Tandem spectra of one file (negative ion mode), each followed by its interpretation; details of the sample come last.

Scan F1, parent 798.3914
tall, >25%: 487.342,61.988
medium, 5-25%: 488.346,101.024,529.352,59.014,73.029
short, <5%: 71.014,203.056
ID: Small ions: 101.024 C4H5O3-, 73.029 C3H5O2-, 59.014 C2H3O2-. Energy setting: 27.5.

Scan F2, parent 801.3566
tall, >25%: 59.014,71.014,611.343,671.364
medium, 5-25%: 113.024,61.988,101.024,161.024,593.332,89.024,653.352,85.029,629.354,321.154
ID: Ion formula probably C38H57O18-. Confidence 0.61. Energy setting: 27.5.

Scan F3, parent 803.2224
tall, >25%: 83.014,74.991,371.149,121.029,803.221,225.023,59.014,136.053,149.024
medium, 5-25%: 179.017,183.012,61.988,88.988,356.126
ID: Small ions: 149.024 C8H5O3-, 83.014 C4H3O2-, 59.014 C2H3O2-. Energy setting: 27.5.

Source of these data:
Species named by the depositors: Forsythia viridissima
Acquired on: Q Exactive
Title: Reference metabolome of Forsythia viridissima, several tissues, redundant spectra removed
